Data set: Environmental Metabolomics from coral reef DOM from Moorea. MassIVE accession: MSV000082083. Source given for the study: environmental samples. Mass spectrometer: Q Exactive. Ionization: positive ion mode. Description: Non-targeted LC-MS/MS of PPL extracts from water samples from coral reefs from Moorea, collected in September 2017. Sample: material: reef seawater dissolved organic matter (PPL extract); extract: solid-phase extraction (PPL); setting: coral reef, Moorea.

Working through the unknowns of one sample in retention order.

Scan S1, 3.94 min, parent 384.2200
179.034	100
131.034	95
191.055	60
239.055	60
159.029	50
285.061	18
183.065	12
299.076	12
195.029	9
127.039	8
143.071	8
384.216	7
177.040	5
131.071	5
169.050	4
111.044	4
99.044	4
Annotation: Fragments with one fitting formula: 159.029 C6H7O5+, 143.071 C7H11O3+, 131.034 C5H7O4+, 127.039 C6H7O3+. No formula scored well. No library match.

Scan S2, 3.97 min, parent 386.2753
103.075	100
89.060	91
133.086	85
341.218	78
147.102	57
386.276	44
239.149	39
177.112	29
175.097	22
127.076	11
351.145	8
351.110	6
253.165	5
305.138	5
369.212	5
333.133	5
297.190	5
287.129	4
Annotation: Mass differences fit C2H7N to 341.218. Tentative composition C17H40NO8+. Confidence 0.59.

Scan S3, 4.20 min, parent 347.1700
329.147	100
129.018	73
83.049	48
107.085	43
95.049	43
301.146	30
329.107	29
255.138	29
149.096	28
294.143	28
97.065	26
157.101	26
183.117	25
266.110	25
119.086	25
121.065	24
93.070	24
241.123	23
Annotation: Fragments with one fitting formula: 149.096 C10H13O+, 129.018 C5H5O4+, 107.085 C8H11+, 95.049 C6H7O+, 83.049 C5H7O+. No formula scored well. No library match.

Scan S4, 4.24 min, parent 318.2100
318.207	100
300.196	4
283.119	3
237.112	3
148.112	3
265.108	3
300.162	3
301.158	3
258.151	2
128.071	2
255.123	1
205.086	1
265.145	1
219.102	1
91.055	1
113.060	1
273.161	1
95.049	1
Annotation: Fragments with one fitting formula: 128.071 C6H10NO2+, 113.060 C6H9O2+, 95.049 C6H7O+, 91.055 C7H7+. Commonly read as 91.055 (benzyl or tropylium), though other structures fit. No formula scored well. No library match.

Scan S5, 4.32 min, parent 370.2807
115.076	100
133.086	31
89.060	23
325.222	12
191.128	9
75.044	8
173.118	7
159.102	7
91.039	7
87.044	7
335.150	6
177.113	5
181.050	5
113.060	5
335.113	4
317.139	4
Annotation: Mass differences fit C2H7N to 325.222. Tentative composition C17H40NO7+. This spectrum alone may not be enough to confirm it. Confidence 0.57.

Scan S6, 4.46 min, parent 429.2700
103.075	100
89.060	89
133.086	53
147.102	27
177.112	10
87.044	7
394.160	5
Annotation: Likely nonaethylene glycol monomethyl ether, COCCOCCOCCOCCOCCOCCOCCOCCOCCO (C19H40O10, [M+H]+). Likely class: Organooxygen compounds. Confidence 0.75.
Candidates for C19H40O10 [M+H]+, with the chance of each: nonaethylene glycol monomethyl ether, COCCOCCOCCOCCOCCOCCOCCOCCOCCO (0.75); not listed (0.25)

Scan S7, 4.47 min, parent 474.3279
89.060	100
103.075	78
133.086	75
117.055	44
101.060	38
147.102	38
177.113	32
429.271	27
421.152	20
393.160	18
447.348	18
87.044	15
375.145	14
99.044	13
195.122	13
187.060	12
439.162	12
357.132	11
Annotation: Mass differences fit C2H7N to 429.271. Main product ions: 103.075 C5H11O2+, 89.060 C4H9O2+. C21H48NO10+; most likely C21H44O10 as [M+NH4]+. No structure assigned. Likely class: Organooxygen compounds. Confidence 0.90.

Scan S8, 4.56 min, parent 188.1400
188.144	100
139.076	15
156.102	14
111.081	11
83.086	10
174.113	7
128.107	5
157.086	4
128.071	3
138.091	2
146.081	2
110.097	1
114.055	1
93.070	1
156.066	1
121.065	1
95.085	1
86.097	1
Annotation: Fragments with one fitting formula: 156.102 C8H14NO2+, 128.107 C7H14NO+, 128.071 C6H10NO2+, 111.081 C7H11O+, 83.086 C6H11+. No formula scored well. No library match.

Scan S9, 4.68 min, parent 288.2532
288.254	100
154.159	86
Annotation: Tentative composition C16H34NO3+. Confidence 0.80.

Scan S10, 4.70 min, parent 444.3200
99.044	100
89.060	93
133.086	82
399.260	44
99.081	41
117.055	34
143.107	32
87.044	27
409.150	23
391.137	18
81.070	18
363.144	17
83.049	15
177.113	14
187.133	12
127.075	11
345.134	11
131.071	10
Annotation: Fragments with one fitting formula: 143.107 C8H15O2+, 117.055 C5H9O3+, 99.081 C6H11O+, 99.044 C5H7O2+, 89.060 C4H9O2+. Commonly read as 89.060 (polyethylene glycol unit), though other structures fit. No formula scored well. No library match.

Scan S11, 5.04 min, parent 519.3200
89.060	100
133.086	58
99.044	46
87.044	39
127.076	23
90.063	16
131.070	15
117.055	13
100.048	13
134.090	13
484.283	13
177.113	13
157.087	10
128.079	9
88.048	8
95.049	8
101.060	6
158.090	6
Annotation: Mass differences fit H2O + NH3 to 484.283. C22H48NO12+; most likely C22H44O12 as [M+NH4]+. No structure assigned. The selected precursor is its M+1 isotope peak. Confidence 0.86.

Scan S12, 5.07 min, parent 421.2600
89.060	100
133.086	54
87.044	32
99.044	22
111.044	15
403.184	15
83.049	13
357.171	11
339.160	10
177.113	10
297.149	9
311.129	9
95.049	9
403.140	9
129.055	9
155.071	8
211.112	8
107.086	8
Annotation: Fragments with one fitting formula: 111.044 C6H7O2+, 99.044 C5H7O2+, 89.060 C4H9O2+, 87.044 C4H7O2+, 83.049 C5H7O+. Commonly read as 89.060 (polyethylene glycol unit), though other structures fit. Tentative formulas, best first: C24H37O6+, score 0.09. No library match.

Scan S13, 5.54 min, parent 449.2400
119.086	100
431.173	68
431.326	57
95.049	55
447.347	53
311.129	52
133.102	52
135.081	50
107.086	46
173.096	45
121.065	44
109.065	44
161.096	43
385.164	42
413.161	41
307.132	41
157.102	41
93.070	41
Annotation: Fragments with one fitting formula: 135.081 C9H11O+, 121.065 C8H9O+, 119.086 C9H11+, 107.086 C8H11+, 95.049 C6H7O+. No formula scored well. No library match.

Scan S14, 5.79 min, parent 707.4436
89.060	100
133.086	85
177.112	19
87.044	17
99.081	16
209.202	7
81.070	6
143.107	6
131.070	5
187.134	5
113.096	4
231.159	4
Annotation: Tentative composition C32H67O16+. Confidence 0.57.
Candidates for C32H66O16 [M+H]+, with the chance of each: CCC(CO)(COCCOCCOCCOCCOCCOCCO)COCCOCCOCCOCCOCCOCCOCCO (in silico) (0.15); not listed (0.85)

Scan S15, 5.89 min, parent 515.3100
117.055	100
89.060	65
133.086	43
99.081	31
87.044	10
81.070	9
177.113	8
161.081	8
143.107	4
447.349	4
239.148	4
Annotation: Fragments with one fitting formula: 117.055 C5H9O3+, 99.081 C6H11O+, 89.060 C4H9O2+, 87.044 C4H7O2+, 81.070 C6H9+. Commonly read as 89.060 (polyethylene glycol unit), though other structures fit. No formula scored well. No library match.
